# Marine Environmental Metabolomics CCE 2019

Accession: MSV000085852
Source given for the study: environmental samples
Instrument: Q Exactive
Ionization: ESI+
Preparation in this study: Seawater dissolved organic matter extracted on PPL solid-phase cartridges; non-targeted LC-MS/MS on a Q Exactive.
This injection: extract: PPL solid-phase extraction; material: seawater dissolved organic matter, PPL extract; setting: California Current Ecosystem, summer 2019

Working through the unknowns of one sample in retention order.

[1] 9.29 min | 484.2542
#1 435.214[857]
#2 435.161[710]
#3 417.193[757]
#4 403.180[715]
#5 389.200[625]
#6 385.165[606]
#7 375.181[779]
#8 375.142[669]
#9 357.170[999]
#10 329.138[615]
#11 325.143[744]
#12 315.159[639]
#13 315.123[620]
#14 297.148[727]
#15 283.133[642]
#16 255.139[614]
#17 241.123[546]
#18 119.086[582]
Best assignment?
C24H38NO9+; most likely C24H34O9 as [M+NH4]+. No structure assigned. Much of the strong signal is not assigned to this ion.

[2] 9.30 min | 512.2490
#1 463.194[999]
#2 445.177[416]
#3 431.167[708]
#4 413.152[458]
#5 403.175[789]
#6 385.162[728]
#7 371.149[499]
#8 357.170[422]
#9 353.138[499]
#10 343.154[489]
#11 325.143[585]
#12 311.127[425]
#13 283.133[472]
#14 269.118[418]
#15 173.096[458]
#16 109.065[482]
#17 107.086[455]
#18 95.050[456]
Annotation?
C25H38NO10+; most likely C25H34O10 as [M+NH4]+. No structure assigned.
Assigned peaks: 95.050 C6H7O+; 107.086 C8H11+; 109.065 C7H9O+; 173.096 C12H13O+; 269.118 C17H17O3+; 403.175 C22H27O7+ (C3H11NO3 lost)

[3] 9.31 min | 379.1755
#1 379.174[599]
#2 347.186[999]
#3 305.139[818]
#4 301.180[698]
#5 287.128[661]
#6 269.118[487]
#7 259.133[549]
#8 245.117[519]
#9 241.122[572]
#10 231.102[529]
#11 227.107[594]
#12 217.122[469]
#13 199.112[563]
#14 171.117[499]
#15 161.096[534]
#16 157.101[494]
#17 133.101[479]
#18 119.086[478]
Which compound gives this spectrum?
C20H27O7+; most likely C20H26O7 as [M+H]+. No structure assigned.
Assigned peaks: 119.086 C9H11+; 133.101 C10H13+; 157.101 C12H13+; 161.096 C11H13O+; 171.117 C13H15+; 199.112 C14H15O+ (C6H12O6 lost); 217.122 C14H17O2+ (C6H10O5 lost); 227.107 C15H15O2+ (C5H12O5 lost); 231.102 C14H15O3+ (C6H12O4 lost); 241.122 C16H17O2+ (C4H10O5 lost); 259.133 C16H19O3+ (C4H8O4 lost); 269.118 C17H17O3+ (C3H10O4 lost); 287.128 C17H19O4+ (C3H8O3 lost); 301.180 C19H25O3+ (CH2O4 lost); 305.139 C17H21O5+ (C3H6O2 lost); 379.174 C20H27O7+ (precursor)

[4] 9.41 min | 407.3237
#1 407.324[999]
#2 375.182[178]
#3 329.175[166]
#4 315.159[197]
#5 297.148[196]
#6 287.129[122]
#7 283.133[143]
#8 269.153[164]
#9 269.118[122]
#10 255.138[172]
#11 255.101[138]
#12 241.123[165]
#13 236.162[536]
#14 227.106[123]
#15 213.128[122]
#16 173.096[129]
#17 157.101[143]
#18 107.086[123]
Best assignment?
Ion formula C22H44N2NaO3+; adduct and structure open. This ion alone may not settle the call.

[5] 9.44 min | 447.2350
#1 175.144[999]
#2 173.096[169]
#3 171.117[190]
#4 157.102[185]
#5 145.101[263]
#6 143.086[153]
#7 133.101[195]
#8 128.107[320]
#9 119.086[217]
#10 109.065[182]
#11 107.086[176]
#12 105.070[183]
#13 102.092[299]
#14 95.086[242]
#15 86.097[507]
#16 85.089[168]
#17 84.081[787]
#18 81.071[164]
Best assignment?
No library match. Candidate ion formulas, none certain: C20H35N2O9+ (100% of fragment height). By mass alone: 171.117 C13H15+, 157.102 C12H13+, 145.101 C11H13+, 143.086 C11H11+, 133.101 C10H13+, 128.107 C7H14NO+, 119.086 C9H11+, 109.065 C7H9O+, 107.086 C8H11+, 105.070 C8H9+, 102.092 C5H12NO+, 95.086 C7H11+, 86.097 C5H12N+, 84.081 C5H10N+, 81.071 C6H9+.

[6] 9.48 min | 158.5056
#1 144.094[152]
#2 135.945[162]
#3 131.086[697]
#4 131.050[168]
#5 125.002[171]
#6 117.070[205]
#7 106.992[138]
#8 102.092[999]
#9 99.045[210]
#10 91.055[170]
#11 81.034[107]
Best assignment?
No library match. No confident formula.

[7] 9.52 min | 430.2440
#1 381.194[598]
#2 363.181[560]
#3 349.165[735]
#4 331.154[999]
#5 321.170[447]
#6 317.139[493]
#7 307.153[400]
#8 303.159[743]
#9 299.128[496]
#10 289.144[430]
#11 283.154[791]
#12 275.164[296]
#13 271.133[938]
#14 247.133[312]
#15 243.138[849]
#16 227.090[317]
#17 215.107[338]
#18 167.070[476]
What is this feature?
Likely calcium adduct ion: CaC16H39N4O5Na+.

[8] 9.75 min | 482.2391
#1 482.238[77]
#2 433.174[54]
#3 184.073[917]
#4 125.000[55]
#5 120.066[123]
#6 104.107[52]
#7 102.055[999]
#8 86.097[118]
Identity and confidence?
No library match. No confident formula. By mass alone: 120.066 C4H10NO3+, 104.107 C5H14NO+, 102.055 C4H8NO2+, 86.097 C5H12N+.

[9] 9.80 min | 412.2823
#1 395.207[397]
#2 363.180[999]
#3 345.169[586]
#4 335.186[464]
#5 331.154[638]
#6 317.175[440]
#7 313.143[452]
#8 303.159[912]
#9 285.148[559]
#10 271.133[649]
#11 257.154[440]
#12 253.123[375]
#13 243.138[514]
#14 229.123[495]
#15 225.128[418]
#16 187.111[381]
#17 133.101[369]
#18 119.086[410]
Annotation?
Ion formula C19H43NO6P+; adduct and structure open. A better scan would help confirm this.

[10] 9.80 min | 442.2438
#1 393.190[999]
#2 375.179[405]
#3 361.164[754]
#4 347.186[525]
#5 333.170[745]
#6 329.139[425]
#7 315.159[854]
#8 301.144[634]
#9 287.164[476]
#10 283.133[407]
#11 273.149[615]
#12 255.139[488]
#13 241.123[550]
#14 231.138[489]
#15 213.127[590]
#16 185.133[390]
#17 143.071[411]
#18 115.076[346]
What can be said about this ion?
C22H36NO8+; most likely C22H32O8 as [M+NH4]+. No structure assigned.
Assigned peaks: 115.076 C6H11O2+; 143.071 C7H11O3+; 185.133 C14H17+; 213.127 C15H17O+; 231.138 C15H19O2+; 241.123 C16H17O2+; 315.159 C19H23O4+ (C3H13NO4 lost); 329.139 C19H21O5+ (C3H15NO3 lost); 333.170 C19H25O5+ (C3H11NO3 lost); 347.186 C20H27O5+ (C2H9NO3 lost); 361.164 C20H25O6+ (C2H11NO2 lost)

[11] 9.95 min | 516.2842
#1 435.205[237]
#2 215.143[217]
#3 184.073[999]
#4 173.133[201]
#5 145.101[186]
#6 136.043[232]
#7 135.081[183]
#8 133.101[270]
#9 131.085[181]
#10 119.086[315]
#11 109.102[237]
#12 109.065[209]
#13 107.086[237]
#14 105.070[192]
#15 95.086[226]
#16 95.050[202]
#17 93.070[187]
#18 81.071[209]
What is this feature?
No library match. Candidate ion formulas, none certain: C22H46NO10S+ (100% of fragment height). By mass alone: 173.133 C13H17+, 145.101 C11H13+, 135.081 C9H11O+, 133.101 C10H13+, 131.085 C10H11+, 119.086 C9H11+, 109.102 C8H13+, 109.065 C7H9O+, 107.086 C8H11+, 105.070 C8H9+, 95.086 C7H11+, 95.050 C6H7O+, 93.070 C7H9+, 81.071 C6H9+.

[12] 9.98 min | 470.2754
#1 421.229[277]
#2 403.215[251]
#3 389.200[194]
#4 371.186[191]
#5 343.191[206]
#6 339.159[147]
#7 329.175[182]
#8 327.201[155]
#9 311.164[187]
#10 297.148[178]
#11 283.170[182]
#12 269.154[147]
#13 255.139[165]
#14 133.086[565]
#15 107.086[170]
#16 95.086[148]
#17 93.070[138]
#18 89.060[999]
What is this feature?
Ion formula probably C24H40NO8+.
Assigned peaks: 89.060 C4H9O2+; 93.070 C7H9+; 95.086 C7H11+; 107.086 C8H11+; 133.086 C6H13O3+; 255.139 C17H19O2+; 339.159 C21H23O4+ (C3H17NO4 lost); 343.191 C21H27O4+ (C3H13NO4 lost); 371.186 C22H27O5+ (C2H13NO3 lost)

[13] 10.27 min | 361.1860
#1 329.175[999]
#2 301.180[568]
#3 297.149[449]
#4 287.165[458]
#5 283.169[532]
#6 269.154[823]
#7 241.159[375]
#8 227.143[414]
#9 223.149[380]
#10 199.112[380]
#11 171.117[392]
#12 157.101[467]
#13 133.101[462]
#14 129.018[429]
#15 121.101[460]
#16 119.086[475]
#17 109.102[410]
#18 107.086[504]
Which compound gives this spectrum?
Ion formula probably C17H29O8+. This spectrum alone may not be enough to confirm it.
Assigned peaks: 107.086 C8H11+; 109.102 C8H13+; 119.086 C9H11+; 121.101 C9H13+; 129.018 C5H5O4+; 133.101 C10H13+; 157.101 C12H13+; 171.117 C13H15+ (C4H14O8 lost); 199.112 C14H15O+ (C3H14O7 lost); 227.143 C16H19O+ (CH10O7 lost)

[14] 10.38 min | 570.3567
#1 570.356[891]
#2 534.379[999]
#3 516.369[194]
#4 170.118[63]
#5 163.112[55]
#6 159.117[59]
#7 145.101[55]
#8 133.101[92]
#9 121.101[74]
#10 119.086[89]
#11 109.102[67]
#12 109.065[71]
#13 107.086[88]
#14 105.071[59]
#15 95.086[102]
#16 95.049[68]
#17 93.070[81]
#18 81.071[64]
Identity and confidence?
Ion formula probably C30H53NO7P+. A better scan would help confirm this. Much of the strong signal is not assigned to this ion.

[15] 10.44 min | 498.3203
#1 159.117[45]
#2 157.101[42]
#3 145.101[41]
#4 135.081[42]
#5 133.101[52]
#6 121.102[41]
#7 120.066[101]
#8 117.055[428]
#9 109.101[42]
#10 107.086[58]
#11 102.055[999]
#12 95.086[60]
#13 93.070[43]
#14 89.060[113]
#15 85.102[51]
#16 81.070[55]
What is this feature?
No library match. Candidate ion formulas, none certain: C30H44NO5+ (100% of fragment height). By mass alone: 133.101 C10H13+, 120.066 C4H10NO3+, 117.055 C5H9O3+, 107.086 C8H11+, 102.055 C4H8NO2+, 95.086 C7H11+, 89.060 C4H9O2+, 85.102 C6H13+, 81.070 C6H9+.
